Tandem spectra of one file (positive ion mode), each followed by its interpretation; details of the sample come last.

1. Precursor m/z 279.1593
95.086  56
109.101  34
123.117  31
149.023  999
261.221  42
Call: Likely formula C16H22O4 ([M+H]+, ion C16H23O4+). Likely class: Benzene and substituted derivatives. Retention 12.7 min.
Chance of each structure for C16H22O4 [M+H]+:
0.30 Dibutyl phthalate, CCCCOC(=O)c1ccccc1C(=O)OCCCC
0.07 Diisobutyl phthalate, CC(C)COC(=O)c1ccccc1C(=O)OCC(C)C
0.05 MEHP, CCCCC(CC)COC(=O)c1ccccc1C(=O)O
0.58 not listed
Annotated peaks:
95.086 C7H11+
149.023 C8H5O3+

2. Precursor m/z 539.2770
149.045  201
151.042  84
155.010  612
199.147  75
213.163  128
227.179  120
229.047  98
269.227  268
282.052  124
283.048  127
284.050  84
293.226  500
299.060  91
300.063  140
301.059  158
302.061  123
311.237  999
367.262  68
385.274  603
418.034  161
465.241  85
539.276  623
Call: Ion formula probably C28H44O8P+. Another ion of the same compound would help confirm this. Retention 11.9 min.
Annotated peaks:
149.045 C5H9O5+
155.010 C3H8O5P+
213.163 C16H21+
227.179 C17H23+
229.047 C6H14O7P+
269.227 C20H29+
282.052 C16H10O5+•
293.226 C22H29+
311.237 C22H31O+
385.274 C25H37O3+
465.241 C25H38O6P+
539.276 precursor

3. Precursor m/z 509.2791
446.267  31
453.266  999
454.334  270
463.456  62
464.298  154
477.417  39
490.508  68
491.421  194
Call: The ion is C29H43NaO4P+. Another ion of the same compound would help confirm this. Retention 11.5 min.

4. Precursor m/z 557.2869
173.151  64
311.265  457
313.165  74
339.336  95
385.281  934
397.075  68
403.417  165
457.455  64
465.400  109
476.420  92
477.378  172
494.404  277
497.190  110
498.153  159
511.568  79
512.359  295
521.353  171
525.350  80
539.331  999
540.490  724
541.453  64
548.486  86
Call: Ion formula probably C28H46O9P+. A better scan would help confirm this. Some main peaks are unassigned, so the spectrum may be mixed. Retention 12.0 min.

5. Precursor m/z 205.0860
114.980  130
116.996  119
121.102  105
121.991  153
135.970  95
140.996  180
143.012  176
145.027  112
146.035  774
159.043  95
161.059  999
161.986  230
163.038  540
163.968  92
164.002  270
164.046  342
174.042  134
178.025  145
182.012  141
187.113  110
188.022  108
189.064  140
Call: Ion formula probably C12H13O3+. This spectrum alone may not be enough to confirm it. Retention 13.2 min.

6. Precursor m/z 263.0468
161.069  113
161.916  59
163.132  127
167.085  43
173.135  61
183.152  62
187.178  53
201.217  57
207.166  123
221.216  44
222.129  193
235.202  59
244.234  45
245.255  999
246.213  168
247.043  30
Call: Ion formula probably C13H12O4P+. A better scan would help confirm this. Some main peaks are unassigned, so the spectrum may be mixed. Retention 12.6 min.

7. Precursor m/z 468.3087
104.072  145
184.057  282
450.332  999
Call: The ion is C22H47NO7P+. A better scan would help confirm this. Some main peaks are unassigned, so the spectrum may be mixed. Retention 12.7 min.

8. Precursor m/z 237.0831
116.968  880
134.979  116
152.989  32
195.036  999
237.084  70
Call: Reads as calcium adduct ion (CaC8H21O3S+). Retention 12.9 min.

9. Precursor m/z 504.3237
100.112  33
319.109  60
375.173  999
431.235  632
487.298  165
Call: Ion formula probably C29H47NO4P+. Retention 13.3 min.
Chance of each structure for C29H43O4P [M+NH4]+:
0.29 CC(C)(C)c1cc2c(c(C(C)(C)C)c1)OP(=O)(O)Oc1c(cc(C(C)(C)C)cc1C(C)(C)C)C2
0.71 not listed
Annotated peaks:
319.109 C17H20O4P+
375.173 C21H28O4P+
431.235 C25H36O4P+
487.298 C29H44O4P+

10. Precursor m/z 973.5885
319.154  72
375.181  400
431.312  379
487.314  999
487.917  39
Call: Ion formula probably C58H87O8P2+. A better scan would help confirm this. Retention 11.7 min.
Chance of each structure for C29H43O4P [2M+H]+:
0.30 CC(C)(C)c1cc2c(c(C(C)(C)C)c1)OP(=O)(O)Oc1c(cc(C(C)(C)C)cc1C(C)(C)C)C2
0.70 not listed
Annotated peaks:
319.154 C18H23O5+

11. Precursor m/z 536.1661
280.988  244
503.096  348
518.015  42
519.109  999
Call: Reads as siloxane background ion. A better scan would help confirm this. Retention 13.1 min.

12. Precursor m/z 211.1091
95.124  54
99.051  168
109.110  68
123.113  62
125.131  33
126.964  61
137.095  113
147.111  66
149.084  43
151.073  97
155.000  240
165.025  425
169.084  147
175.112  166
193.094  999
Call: Ion formula probably C8H20O4P+. A better scan would help confirm this. Some main peaks are unassigned, so the spectrum may be mixed. Retention 12.0 min.

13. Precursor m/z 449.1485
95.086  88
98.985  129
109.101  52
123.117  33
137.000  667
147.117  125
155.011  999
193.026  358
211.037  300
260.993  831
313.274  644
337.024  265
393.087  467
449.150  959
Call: Mass differences fit C4H8 to 393.087. Fragments with one fitting formula: 147.117 C11H15+, 109.101 C8H13+, 95.086 C7H11+. Tentative formulas, best first: C19H31O8P2+ (score 0.12, explains 89%). Retention 12.0 min.

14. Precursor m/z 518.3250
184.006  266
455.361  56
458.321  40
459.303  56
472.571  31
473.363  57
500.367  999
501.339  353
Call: The ion is C26H49NO7P+. A better scan would help confirm this. Some main peaks are unassigned, so the spectrum may be mixed. Retention 13.2 min.

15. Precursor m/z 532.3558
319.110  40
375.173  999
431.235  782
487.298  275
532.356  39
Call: Mass differences fit C2H7N to 487.298. Tentative formulas, best first: C31H51NO4P+ (score 0.20, explains 100%). Retention 13.0 min.

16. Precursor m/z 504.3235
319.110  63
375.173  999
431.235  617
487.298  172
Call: Ion formula probably C29H47NO4P+. Retention 12.1 min.
Chance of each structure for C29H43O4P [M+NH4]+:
0.39 CC(C)(C)c1cc2c(c(C(C)(C)C)c1)OP(=O)(O)Oc1c(cc(C(C)(C)C)cc1C(C)(C)C)C2
0.61 not listed
Annotated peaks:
319.110 C17H20O4P+
375.173 C21H28O4P+
431.235 C25H36O4P+
487.298 C29H44O4P+

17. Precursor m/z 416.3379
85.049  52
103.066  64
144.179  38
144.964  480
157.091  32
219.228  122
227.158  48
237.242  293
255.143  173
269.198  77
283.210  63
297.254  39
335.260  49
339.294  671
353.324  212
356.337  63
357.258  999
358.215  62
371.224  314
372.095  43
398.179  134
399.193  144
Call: Ion formula probably C23H46NO5+. A better scan would help confirm this. Retention 13.0 min.

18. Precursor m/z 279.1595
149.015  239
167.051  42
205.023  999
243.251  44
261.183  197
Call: The ion is C16H23O4+. A better scan would help confirm this. Some main peaks are unassigned, so the spectrum may be mixed. Retention 11.7 min.

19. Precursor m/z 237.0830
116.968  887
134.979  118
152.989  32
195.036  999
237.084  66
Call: Reads as calcium adduct ion (CaC8H21O3S+). Retention 11.8 min.

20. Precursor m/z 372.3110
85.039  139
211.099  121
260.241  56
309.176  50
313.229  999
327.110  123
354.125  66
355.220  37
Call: Ion formula probably C21H42NO4+. Some main peaks are unassigned, so the spectrum may be mixed. Retention 12.9 min.

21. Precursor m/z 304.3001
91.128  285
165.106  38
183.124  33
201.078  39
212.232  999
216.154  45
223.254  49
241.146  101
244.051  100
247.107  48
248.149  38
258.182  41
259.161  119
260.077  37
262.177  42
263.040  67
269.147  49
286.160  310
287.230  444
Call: Ion formula probably C21H38N+. Retention 12.8 min.

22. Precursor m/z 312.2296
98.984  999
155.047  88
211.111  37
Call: Likely formula C14H31O4P ([M+NH4]+, ion C14H35NO4P+). Retention 12.0 min.
Chance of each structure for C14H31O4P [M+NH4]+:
0.11 dibutyl hexyl phosphate, CCCCCCOP(=O)(OCCCC)OCCCC
0.04 butyl ethyl octyl phosphate, CCCCCCCCOP(=O)(OCC)OCCCC
0.85 not listed
Annotated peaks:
98.984 H4O4P+
155.047 C4H12O4P+

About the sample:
Species: Mus musculus
Instrument: LTQ Orbitrap Velos
Time: 4 days
Material: lung
Method: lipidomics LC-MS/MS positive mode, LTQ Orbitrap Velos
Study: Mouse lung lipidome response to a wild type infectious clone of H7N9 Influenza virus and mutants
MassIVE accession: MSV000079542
